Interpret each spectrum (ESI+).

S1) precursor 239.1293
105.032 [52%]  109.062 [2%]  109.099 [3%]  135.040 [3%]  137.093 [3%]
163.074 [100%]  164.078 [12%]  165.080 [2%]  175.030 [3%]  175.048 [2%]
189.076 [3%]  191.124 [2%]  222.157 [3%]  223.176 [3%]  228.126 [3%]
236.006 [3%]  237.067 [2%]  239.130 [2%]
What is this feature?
C13H19O4+; most likely C13H18O4 as [M+H]+. No structure assigned. A better scan would help confirm this. Elutes at 235 s.
Ranked candidates for C13H18O4 [M+H]+: 1-(2-hydroxypropoxy)propan-2-yl benzoate, CC(O)COCC(C)OC(=O)c1ccccc1 (0.14); 1-(1-hydroxypropan-2-yloxy)propan-2-yl benzoate, CC(CO)OCC(C)OC(=O)c1ccccc1 (0.07); 2-(2-hydroxypropoxy)propyl benzoate, CC(O)COC(C)COC(=O)c1ccccc1 (0.06); 3-(3-hydroxypropoxy)propyl benzoate, O=C(OCCCOCCCO)c1ccccc1 (0.04); 2-(1-hydroxypropan-2-yloxy)propyl benzoate, CC(CO)OC(C)COC(=O)c1ccccc1 (0.03); other (0.66)

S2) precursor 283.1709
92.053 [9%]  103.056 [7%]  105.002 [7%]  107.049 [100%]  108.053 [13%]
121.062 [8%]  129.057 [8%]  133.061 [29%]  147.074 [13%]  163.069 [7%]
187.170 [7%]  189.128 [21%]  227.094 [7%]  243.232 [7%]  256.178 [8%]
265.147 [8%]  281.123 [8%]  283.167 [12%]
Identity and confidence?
Tentative composition C19H23O2+. Elutes at 260 s.

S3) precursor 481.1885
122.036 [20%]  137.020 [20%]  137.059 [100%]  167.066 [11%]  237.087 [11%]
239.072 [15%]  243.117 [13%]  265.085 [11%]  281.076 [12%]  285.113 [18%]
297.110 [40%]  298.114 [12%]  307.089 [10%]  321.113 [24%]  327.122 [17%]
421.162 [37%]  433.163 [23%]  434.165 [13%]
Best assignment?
Tentative composition C27H29O8+. A better scan would help confirm this. Elutes at 182 s.

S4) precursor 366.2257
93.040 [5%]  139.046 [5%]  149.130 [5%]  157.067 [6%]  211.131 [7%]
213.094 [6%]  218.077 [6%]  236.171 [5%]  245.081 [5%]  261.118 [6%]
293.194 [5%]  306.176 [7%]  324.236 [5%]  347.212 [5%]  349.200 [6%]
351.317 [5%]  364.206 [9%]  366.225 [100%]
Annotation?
Tentative composition C18H33NNaO5+. This ion alone may not settle the call. Elutes at 255 s.

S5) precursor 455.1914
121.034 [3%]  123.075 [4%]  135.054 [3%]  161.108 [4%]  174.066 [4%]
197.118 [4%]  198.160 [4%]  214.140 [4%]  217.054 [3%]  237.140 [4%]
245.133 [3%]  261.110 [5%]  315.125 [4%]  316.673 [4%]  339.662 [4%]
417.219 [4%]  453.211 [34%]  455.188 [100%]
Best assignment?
Tentative composition C20H32NaO10+. This ion alone may not settle the call. Elutes at 245 s.

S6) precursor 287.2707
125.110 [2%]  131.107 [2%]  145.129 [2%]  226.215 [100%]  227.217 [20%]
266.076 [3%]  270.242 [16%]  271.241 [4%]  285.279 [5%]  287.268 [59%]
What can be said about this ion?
Tentative composition C16H35N2O2+. A better scan would help confirm this. Elutes at 264 s.
Ranked candidates for C16H34N2O2 [M+H]+: N-[2-(2-hydroxyethylamino)ethyl]dodecanamide, CCCCCCCCCCCC(=O)NCCNCCO (0.10); N-[2-(2-aminoethoxy)ethyl]dodecanamide, CCCCCCCCCCCC(=O)NCCOCCN (0.07); other (0.83)

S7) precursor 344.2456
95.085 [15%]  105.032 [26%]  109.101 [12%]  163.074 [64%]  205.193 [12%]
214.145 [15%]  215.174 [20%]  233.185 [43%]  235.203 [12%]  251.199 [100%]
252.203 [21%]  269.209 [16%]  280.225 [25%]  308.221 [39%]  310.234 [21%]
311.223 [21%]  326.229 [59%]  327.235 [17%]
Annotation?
Tentative composition C18H34NO5+. Elutes at 227 s.
Ranked candidates for C18H33NO5 [M+H]+: O=C(O)CNC(=O)CCCCCCCCC(=O)CCCCCCO (in silico) (0.11); other (0.89)

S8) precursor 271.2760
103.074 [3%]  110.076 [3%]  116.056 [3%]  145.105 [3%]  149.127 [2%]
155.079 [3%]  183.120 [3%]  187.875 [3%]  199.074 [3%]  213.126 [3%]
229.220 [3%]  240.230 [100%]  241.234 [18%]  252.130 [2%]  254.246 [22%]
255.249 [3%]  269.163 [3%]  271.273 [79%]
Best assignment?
Tentatively putrescine-C12:0, CCCCCCCCCCCC(=O)NCCCCN or a related isomer (C16H34N2O, [M+H]+). A better scan would help confirm this. Elutes at 270 s.

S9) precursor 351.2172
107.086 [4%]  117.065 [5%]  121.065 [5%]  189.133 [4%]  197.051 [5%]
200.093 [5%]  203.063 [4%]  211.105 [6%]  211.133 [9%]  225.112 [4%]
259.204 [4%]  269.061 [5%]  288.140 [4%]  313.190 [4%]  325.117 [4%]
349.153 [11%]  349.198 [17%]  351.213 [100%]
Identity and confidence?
Tentative composition C18H32NaO5+. This ion alone may not settle the call. Elutes at 226 s.

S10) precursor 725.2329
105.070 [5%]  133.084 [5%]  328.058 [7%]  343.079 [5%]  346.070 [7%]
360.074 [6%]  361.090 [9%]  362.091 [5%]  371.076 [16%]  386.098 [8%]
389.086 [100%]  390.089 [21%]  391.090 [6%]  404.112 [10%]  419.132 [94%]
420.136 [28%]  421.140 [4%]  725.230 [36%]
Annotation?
Tentatively Natsudaidain 3-(4-O-3-hydroxy-3-methylglutaroylglucoside), COc1ccc(-c2oc3c(OC)c(OC)c(OC)c(OC)c3c(=O)c2OC2OC(CO)C(OC(=O)CC(C)(O)CC(=O)O)C(O)C2O)cc1OC or a related isomer (C33H40O18, [M+H]+). Class: Flavonoids. Elutes at 233 s.
Ranked candidates for C33H40O18 [M+H]+: Natsudaidain 3-(4-O-3-hydroxy-3-methylglutaroylglucoside), COc1ccc(-c2oc3c(OC)c(OC)c(OC)c(OC)c3c(=O)c2OC2OC(CO)C(OC(=O)CC(C)(O)CC(=O)O)C(O)C2O)cc1OC (0.43); COc1ccc(-c2oc3c(OC)c(OC)c(OC)c(OC)c3c(=O)c2OC2OC(COC(=O)CC(C)(O)CC(=O)O)C(O)C(O)C2O)cc1OC (0.36); other (0.21)

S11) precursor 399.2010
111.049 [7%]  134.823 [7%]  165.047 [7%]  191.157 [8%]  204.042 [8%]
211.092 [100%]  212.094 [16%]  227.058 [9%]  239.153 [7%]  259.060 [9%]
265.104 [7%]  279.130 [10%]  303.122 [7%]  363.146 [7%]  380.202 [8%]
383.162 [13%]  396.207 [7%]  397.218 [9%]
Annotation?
Tentative composition C18H32NaO8+. This ion alone may not settle the call. Elutes at 186 s.

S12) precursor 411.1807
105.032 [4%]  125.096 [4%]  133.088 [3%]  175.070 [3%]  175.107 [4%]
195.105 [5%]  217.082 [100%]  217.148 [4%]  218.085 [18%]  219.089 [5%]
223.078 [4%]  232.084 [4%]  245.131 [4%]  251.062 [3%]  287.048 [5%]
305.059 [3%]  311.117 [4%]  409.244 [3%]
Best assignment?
Tentative composition C22H28NaO6+. Elutes at 232 s.

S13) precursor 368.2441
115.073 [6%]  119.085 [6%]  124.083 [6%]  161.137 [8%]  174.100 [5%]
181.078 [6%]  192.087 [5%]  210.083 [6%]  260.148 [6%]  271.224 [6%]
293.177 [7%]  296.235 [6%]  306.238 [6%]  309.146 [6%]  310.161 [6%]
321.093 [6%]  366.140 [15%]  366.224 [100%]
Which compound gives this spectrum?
Tentative composition C18H35NNaO5+. This ion alone may not settle the call. Elutes at 228 s.

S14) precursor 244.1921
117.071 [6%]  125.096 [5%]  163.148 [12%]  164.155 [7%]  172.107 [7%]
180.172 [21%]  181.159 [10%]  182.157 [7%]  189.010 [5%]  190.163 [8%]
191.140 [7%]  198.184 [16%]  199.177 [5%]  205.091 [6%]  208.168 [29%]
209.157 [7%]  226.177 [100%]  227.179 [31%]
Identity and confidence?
C13H26NO3+; most likely C13H25NO3 as [M+H]+. No structure assigned. Elutes at 242 s.

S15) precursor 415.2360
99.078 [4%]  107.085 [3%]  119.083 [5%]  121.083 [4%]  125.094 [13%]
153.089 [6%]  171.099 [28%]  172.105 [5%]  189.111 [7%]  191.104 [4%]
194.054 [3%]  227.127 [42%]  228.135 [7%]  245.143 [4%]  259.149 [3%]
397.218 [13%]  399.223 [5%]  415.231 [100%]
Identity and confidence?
Tentative composition C21H35O8+. May be an in-source fragment. Elutes at 259 s.

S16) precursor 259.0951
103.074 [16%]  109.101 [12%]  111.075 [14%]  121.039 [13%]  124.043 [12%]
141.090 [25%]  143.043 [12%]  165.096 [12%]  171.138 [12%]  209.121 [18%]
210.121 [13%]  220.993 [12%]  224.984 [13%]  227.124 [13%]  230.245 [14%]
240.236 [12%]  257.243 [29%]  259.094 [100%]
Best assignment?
Tentative composition C13H16NaO4+. This ion alone may not settle the call. Some main peaks are unassigned, so the spectrum may be mixed. Elutes at 254 s.

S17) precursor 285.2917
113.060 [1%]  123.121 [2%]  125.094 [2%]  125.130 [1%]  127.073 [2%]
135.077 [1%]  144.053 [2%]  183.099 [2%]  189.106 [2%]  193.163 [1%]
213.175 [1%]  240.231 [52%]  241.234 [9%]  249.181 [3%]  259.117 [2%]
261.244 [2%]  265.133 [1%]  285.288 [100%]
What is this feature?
Tentative composition C17H37N2O+. A better scan would help confirm this. Elutes at 273 s.
Ranked candidates for C17H36N2O [M+H]+: N-[2-(dimethylamino)ethyl]tridecanamide, CCCCCCCCCCCCC(=O)NCCN(C)C (0.09); N-[3-(Dimethylamino)propyl]dodecanamide, CCCCCCCCCCCC(=O)NCCCN(C)C (0.08); N-[3-(ethylamino)propyl]dodecanamide, CCCCCCCCCCCC(=O)NCCCNCC (0.04); other (0.79)

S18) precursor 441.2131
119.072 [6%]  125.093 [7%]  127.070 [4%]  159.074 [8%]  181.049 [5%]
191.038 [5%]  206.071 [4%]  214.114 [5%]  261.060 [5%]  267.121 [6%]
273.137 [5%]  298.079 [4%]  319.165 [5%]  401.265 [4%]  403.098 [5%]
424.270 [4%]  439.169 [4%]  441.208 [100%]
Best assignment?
Tentative composition C20H34NaO9+. This ion alone may not settle the call. Elutes at 243 s.

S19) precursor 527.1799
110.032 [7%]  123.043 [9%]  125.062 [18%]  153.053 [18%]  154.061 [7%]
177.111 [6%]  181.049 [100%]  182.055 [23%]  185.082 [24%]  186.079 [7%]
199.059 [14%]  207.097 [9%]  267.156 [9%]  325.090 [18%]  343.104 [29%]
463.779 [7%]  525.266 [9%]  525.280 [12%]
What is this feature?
Tentative composition C24H31O13+. Elutes at 197 s.
Ranked candidates for C24H30O13 [M+H]+: COc1cc(C(=O)OCC2OC(Oc3cc(OC)c(OC)c(OC)c3)C(O)C(O)C2O)cc(OC)c1O (0.23); COc1cc(OC)c(OC2OC(COC(=O)c3cc(OC)c(O)c(OC)c3)C(O)C(O)C2O)c(OC)c1 (in silico) (0.03); other (0.74)

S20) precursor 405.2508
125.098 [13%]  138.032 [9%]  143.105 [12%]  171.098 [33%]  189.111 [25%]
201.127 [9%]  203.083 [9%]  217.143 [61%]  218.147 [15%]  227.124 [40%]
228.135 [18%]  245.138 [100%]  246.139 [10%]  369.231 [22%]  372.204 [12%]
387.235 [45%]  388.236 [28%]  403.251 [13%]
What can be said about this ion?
Tentative composition C20H37O8+. Elutes at 247 s.

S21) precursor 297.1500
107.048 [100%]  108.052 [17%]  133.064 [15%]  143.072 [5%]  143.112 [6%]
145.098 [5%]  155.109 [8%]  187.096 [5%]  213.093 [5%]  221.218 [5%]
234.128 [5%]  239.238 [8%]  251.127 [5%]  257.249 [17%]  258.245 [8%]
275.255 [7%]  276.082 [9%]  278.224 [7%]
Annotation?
C19H21O3+; most likely C19H20O3 as [M+H]+. No structure assigned. Elutes at 262 s.

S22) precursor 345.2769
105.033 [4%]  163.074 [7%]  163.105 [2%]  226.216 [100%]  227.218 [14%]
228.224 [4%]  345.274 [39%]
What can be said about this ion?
Tentatively CCCCCCCCCCCC(=O)NCCN(CCO)CC(=O)O or a related isomer (C18H36N2O4, [M+H]+). Elutes at 272 s.
Ranked candidates for C18H36N2O4 [M+H]+: CCCCCCCCCCCC(=O)NCCN(CCO)CC(=O)O (0.69); other (0.31)

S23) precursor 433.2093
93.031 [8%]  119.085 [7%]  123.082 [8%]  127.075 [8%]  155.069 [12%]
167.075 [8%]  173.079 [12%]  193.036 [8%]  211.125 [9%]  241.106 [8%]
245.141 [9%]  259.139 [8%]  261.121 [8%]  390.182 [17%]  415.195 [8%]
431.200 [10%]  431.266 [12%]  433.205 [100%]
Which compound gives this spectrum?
Tentative composition C20H33O10+. A better scan would help confirm this. Elutes at 244 s.

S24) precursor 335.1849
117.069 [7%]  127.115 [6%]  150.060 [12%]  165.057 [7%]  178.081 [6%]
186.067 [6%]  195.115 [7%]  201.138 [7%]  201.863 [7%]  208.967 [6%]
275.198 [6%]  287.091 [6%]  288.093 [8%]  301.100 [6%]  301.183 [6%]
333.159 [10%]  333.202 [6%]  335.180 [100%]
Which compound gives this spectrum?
Tentative composition C17H28NaO5+. This ion alone may not settle the call. Elutes at 230 s.

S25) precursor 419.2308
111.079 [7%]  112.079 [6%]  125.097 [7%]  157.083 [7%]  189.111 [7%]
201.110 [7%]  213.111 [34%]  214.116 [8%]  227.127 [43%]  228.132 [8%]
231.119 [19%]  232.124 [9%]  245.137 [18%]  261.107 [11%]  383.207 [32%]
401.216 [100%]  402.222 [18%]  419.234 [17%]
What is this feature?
Tentative composition C20H35O9+. Elutes at 245 s.

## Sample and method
Sample origin: Homo sapiens
MS platform: maXis
Material: skin swab
Project: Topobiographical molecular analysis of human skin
